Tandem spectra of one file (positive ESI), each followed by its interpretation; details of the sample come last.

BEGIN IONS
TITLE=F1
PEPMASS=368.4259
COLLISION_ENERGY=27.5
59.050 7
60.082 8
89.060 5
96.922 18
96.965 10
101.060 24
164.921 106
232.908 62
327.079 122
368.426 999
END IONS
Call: Tentative composition C25H54N+. tR 562 s.

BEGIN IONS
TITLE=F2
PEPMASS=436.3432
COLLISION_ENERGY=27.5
57.071 202 C4H9+
71.086 267 C5H11+
89.060 69
96.922 112
149.024 999 C8H5O3+
164.921 380
167.034 282 C8H7O4+
191.071 116 C11H11O3+
209.081 215 C11H13O4+
232.908 416
END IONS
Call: [M+NH4]+ of C26H42O4; a weak lead is Diisononyl phthalate, CC(C)CCCCCCOC(=O)c1ccccc1C(=O)OCCCCCCC(C)C or something close to it. Class: Benzene and substituted derivatives. Estimated probability 0.68. tR 550 s.
Possible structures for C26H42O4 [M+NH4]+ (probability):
Diisononyl phthalate, CC(C)CCCCCCOC(=O)c1ccccc1C(=O)OCCCCCCC(C)C: 0.27
3-O-pentadecyl 1-O-propyl benzene-1,3-dicarboxylate, CCCCCCCCCCCCCCCOC(=O)c1cccc(C(=O)OCCC)c1: 0.03
Dinonyl phthalate, CCCCCCCCCOC(=O)c1ccccc1C(=O)OCCCCCCCCC: 0.03
Octyl decyl phthalate, CCCCCCCCCCOC(=O)c1ccccc1C(=O)OCCCCCCCC: 0.03
other: 0.64

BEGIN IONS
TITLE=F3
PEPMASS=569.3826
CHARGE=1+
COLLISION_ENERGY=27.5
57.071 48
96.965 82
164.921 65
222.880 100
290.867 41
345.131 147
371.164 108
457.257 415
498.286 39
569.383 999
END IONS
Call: [M+Na]+ of C33H54O6; probably Tris(2-ethylhexyl)trimellitate, CCCCC(CC)COC(=O)c1ccc(C(=O)OCC(CC)CCCC)c(C(=O)OCC(CC)CCCC)c1 or a near isomer. tR 560 s.

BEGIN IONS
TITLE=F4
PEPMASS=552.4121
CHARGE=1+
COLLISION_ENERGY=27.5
83.086 156 C6H11+
89.060 530 C4H9O2+
95.086 193 C7H11+
107.086 185 C8H11+
121.102 195
133.086 596 C6H13O3+
135.117 999
177.113 149 C8H17O4+
191.180 243 C14H23+
239.149 161 C10H23O6+
END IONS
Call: Tentative composition C28H58NO9+. Estimated probability 0.64. tR 548 s.

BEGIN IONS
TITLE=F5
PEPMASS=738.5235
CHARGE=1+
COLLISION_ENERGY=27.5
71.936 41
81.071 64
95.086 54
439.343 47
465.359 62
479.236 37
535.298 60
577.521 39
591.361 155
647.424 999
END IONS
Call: Fragments with one fitting formula: 95.086 C7H11+, 81.071 C6H9+. Formula: undetermined. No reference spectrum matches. tR 560 s.

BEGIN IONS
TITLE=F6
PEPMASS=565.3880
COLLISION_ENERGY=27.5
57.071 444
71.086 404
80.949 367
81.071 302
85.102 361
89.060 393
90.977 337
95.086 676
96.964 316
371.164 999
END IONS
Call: The ion is C31H58KO6+. This ion alone may not settle the call. Much of the strong signal is not assigned to this ion. tR 553 s.

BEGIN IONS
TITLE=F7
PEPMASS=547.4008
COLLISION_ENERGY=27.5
57.071 313 C4H9+
71.086 393 C5H11+
113.133 86 C8H17+
121.123 76
193.014 337 C9H5O5+
305.139 999 C17H21O5+
343.132 56
346.166 58
357.291 59
365.197 650 C20H29O6+
END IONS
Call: [M+H]+ of C33H54O6; probably Tris(2-ethylhexyl)trimellitate, CCCCC(CC)COC(=O)c1ccc(C(=O)OCC(CC)CCCC)c(C(=O)OCC(CC)CCCC)c1 or a near isomer. Class: Benzene and substituted derivatives. Estimated probability 0.83. tR 559 s.
Possible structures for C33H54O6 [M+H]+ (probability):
Tris(2-ethylhexyl)trimellitate, CCCCC(CC)COC(=O)c1ccc(C(=O)OCC(CC)CCCC)c(C(=O)OCC(CC)CCCC)c1: 0.35
trioctyl benzene-1,2,4-tricarboxylate, CCCCCCCCOC(=O)c1ccc(C(=O)OCCCCCCCC)c(C(=O)OCCCCCCCC)c1: 0.17
tris(6-methylheptyl) benzene-1,2,4-tricarboxylate, CC(C)CCCCCOC(=O)c1ccc(C(=O)OCCCCCC(C)C)c(C(=O)OCCCCCC(C)C)c1: 0.12
tris(6-methylheptyl) benzene-1,3,5-tricarboxylate, CC(C)CCCCCOC(=O)c1cc(C(=O)OCCCCCC(C)C)cc(C(=O)OCCCCCC(C)C)c1: 0.04
other: 0.32

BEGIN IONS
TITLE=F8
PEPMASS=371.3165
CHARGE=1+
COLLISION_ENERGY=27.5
57.071 245 C4H9+
71.086 358 C5H11+
91.058 188
96.963 166
101.060 492 C5H9O2+
111.045 413 C6H7O2+
129.055 999 C6H9O3+
147.065 727 C6H11O4+
171.102 281 C9H15O3+
268.264 520
END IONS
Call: [M+H]+ of C22H42O4; best candidate, uncertain: Di(2-ethylhexyl) adipate, CCCCC(CC)COC(=O)CCCCC(=O)OCC(CC)CCCC. Class: Fatty Acyls. Estimated probability 0.67. The spectrum may be mixed. tR 554 s.
Possible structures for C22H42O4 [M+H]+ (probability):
Di(2-ethylhexyl) adipate, CCCCC(CC)COC(=O)CCCCC(=O)OCC(CC)CCCC: 0.67
Dioctyl adipate, CCCCCCCCOC(=O)CCCCC(=O)OCCCCCCCC: 0.08
other: 0.25

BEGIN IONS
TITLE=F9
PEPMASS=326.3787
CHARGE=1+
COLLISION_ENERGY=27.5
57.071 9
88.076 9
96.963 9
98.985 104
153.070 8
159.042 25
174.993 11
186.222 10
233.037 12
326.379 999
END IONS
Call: Tentative composition C22H48N+. tR 548 s.

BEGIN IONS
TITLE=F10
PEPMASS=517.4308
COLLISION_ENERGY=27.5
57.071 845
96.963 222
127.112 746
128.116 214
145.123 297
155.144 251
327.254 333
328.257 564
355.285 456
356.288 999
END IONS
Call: The ion is C29H58NO6+. Class: Glycerolipids. What was isolated is the M+1 isotope of that ion. Estimated probability 0.98. tR 546 s.

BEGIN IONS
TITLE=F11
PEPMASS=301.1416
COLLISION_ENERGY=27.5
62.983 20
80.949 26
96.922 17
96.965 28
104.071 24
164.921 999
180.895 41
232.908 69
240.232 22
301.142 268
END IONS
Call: The ion is C16H22NaO4+. This ion alone may not settle the call. Much of the strong signal is not assigned to this ion. tR 548 s.

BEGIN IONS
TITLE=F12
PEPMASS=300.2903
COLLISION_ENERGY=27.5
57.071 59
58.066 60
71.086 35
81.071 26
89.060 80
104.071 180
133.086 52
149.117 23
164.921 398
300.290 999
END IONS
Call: The ion is C18H38NO2+. tR 557 s.

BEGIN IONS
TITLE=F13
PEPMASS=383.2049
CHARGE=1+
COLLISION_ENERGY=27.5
57.071 51 C4H9+
71.086 90 C5H11+
81.071 58 C6H9+
85.102 58 C6H13+
95.086 74 C7H11+
155.143 46 C10H19O+
267.121 72 C12H20NaO5+
281.137 48 C13H22NaO5+
327.142 179 C14H24NaO7+ loss of C4H8
383.205 999 precursor
END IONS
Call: [M+Na]+ of C18H32O7; best candidate, uncertain: Tributyl citrate, CCCCOC(=O)CC(O)(CC(=O)OCCCC)C(=O)OCCCC. Class: Carboxylic acids and derivatives. Estimated probability 0.57. tR 555 s.
Possible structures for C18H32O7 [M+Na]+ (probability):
Tributyl citrate, CCCCOC(=O)CC(O)(CC(=O)OCCCC)C(=O)OCCCC: 0.57
tris(2-methylpropyl) 2-hydroxypropane-1,2,3-tricarboxylate, CC(C)COC(=O)CC(O)(CC(=O)OCC(C)C)C(=O)OCC(C)C: 0.16
other: 0.27

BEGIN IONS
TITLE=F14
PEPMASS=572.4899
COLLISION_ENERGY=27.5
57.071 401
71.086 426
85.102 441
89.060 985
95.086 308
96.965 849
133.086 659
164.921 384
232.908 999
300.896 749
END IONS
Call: Tentative composition C33H66NO6+. Much of the strong signal is not assigned to this ion. tR 553 s.

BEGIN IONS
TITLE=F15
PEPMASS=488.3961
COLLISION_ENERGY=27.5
57.071 415 C4H9+
80.949 194
90.977 190
127.112 562 C8H15O+
145.123 148 C8H17O2+
158.964 237
215.128 103 C11H19O4+
216.923 219
226.952 160
327.253 999 C19H35O4+
END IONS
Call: Tentative composition C27H54NO6+. tR 551 s.

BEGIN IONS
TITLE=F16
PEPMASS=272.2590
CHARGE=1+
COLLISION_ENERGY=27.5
57.071 37 C4H9+
58.066 69 C3H8N+
71.086 26 C5H11+
85.102 15 C6H13+
90.056 14 C3H8NO2+
90.977 16
95.086 17 C7H11+
96.965 15
104.071 178 C4H10NO2+
272.259 999 precursor
END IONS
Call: [M+H]+ of C16H33NO2; a weak lead is 2-(Dodecyldimethylammonio)acetate, CCCCCCCCCCCC[N+](C)(C)CC(=O)[O-] or something close to it. Estimated probability 0.70. tR 548 s.
Possible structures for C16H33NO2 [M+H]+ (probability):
2-(Dodecyldimethylammonio)acetate, CCCCCCCCCCCC[N+](C)(C)CC(=O)[O-]: 0.70
other: 0.30

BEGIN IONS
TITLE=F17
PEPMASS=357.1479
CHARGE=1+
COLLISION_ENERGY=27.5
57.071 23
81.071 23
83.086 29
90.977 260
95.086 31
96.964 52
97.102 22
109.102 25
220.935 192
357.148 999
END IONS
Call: Fragments with one fitting formula: 109.102 C8H13+, 97.102 C7H13+, 95.086 C7H11+, 83.086 C6H11+, 81.071 C6H9+. Formula: undetermined. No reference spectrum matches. tR 546 s.

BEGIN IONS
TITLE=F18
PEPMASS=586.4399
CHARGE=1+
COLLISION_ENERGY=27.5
57.071 36
60.082 27
95.086 23
96.965 26
313.274 42
362.189 50 C20H29NO3P+
418.252 245 C24H37NO3P+
474.314 999 C28H45NO3P+
530.377 236 C32H53NO3P+ loss of C4H8
586.440 27 precursor
END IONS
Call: Likely formula C36H60NO3P ([M+H]+, ion C36H61NO3P+). Class: Benzene and substituted derivatives. Estimated probability 0.79. tR 552 s.
Possible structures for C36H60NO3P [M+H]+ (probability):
CCCCN(CCCC)P(=O)(Oc1ccc(C(C)(C)C)cc1C(C)(C)C)Oc1ccc(C(C)(C)C)cc1C(C)(C)C (in silico): 0.11
CC(C)(C)c1cc(C(C)(C)C)c(OP(N)(=O)Oc2c(C(C)(C)C)cc(C(C)(C)C)cc2C(C)(C)C)c(C(C)(C)C)c1 (in silico): 0.03
other: 0.86

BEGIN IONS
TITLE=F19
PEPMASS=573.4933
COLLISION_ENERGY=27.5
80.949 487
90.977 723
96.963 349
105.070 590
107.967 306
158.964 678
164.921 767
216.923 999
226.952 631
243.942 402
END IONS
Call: Tentative composition C33H66NO6+. What was isolated is the M+1 isotope of that ion. tR 555 s.

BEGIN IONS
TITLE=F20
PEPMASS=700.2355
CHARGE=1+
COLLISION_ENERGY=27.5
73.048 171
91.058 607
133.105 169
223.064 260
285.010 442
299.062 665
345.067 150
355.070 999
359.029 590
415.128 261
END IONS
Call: Reads as siloxane background ion. Estimated probability 0.95. tR 558 s.

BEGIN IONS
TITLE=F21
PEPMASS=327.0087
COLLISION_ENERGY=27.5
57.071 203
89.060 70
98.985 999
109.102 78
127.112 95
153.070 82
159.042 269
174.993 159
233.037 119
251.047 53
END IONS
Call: Tentative composition C9H19Cl3O4P+. The spectrum may be mixed. tR 549 s.

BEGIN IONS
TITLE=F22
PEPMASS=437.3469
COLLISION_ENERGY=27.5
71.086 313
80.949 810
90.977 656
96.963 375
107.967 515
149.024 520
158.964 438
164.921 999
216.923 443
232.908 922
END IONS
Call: The ion is C26H46NO4+. What was isolated is the M+1 isotope of that ion. tR 552 s.

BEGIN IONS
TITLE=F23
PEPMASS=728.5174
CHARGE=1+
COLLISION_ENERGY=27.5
83.086 150 C6H11+
89.060 776 C4H9O2+
107.086 229 C8H11+
121.102 219
133.086 690 C6H13O3+
135.117 999
149.118 130
149.133 107
177.113 205 C8H17O4+
191.180 205 C14H23+
END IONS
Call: Tentative composition C36H74NO13+. The call may need more than this one scan. Estimated probability 0.81. tR 565 s.
Possible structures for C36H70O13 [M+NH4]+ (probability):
CCCCCCCCCC(=O)OCCOCCOCCOCCOCCOCCOCCOCCOCCOCCOC(=O)CCCCC: 0.12
CCCCC(CC)C(=O)OCCOCCOCCOCCOCCOCCOCCOCCOCCOCCOC(=O)C(CC)CCCC: 0.08
CCCCCCCC(=O)OCCOCCOCCOCCOCCOCCOCCOCCOCCOCCOC(=O)C(CC)CCCC: 0.04
other: 0.76

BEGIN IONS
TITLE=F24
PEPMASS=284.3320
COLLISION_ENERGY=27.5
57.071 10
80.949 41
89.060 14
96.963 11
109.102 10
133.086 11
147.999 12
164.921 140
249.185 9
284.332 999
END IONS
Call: Tentative composition C19H42N+. The call may need more than this one scan. The spectrum may be mixed. tR 552 s.

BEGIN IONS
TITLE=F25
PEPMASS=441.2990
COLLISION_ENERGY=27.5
65.910 133
65.912 151
71.086 87 C5H11+
81.071 106 C6H9+
83.086 106 C6H11+
90.977 119
96.965 98
220.935 123
315.157 139
441.298 999 precursor
END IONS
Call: The ion is C26H42NaO4+. This ion alone may not settle the call. Estimated probability 0.98. tR 547 s.

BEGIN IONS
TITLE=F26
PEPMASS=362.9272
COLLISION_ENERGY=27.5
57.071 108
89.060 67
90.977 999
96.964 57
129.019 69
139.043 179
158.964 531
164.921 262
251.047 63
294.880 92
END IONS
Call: Probably not a sample metabolite as such: salt cluster ion, C5H5O10Na6+. Estimated probability 0.94. tR 547 s.

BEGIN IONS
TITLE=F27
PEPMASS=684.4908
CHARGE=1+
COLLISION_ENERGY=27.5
83.086 164 C6H11+
89.060 606 C4H9O2+
107.086 179 C8H11+
121.102 234
133.086 597 C6H13O3+
135.117 999
149.118 119
149.133 120
177.112 153 C8H17O4+
191.180 176 C14H23+
END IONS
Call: Likely formula C34H66O12 ([M+NH4]+, ion C34H70NO12+). Estimated probability 0.70. tR 556 s.
Possible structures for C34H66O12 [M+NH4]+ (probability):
CC(C)CC(C)(C#CC(C)(CC(C)C)OCCOCCOCCOCCOCCO)OCCOCCOCCOCCOCCO: 0.35
other: 0.65

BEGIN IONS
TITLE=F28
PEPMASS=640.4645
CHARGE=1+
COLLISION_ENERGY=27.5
83.086 107 C6H11+
89.060 412 C4H9O2+
107.086 123 C8H11+
121.102 154
133.086 380 C6H13O3+
135.117 667
149.133 98
177.113 99 C8H17O4+
191.180 121 C14H23+
283.264 999 C18H35O2+
END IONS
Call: Tentative composition C32H66NO11+. The call may need more than this one scan. Estimated probability 0.69. tR 556 s.
Possible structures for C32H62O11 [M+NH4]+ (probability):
CCCCCCCCC(=O)OCCOCCOCCOCCOCCOCCOCCOCCOC(=O)CCCCCC: 0.46
other: 0.54

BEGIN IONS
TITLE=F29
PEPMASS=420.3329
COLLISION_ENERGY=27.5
80.949 687
89.060 377
90.977 594
95.086 320 C7H11+
135.117 999
158.964 347
164.921 362
191.180 317 C14H23+
195.123 627 C8H19O5+
216.923 357
END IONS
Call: Tentative composition C22H46NO6+. Estimated probability 0.62. tR 549 s.

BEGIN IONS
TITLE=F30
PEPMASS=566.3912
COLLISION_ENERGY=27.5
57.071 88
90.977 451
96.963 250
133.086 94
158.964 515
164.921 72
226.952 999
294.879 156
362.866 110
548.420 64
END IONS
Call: Tentative composition C29H58O8P+. What was isolated is the M+1 isotope of that ion. tR 556 s.

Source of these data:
Source: Homo sapiens
Instrument: Thermo Q Exactive Orbitrap
Study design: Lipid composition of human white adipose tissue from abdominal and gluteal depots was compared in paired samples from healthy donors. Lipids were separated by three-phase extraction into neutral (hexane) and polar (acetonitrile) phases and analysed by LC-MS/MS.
Material: adipose tissue
Clinical group: healthy
Extract: hexane phase (neutral lipids)
Sample metadata: chromatography: Reversed phase; Thermo Accucore C18 (150 x 2.1mm,2.6um); sample source: Abdominal WAT
Title: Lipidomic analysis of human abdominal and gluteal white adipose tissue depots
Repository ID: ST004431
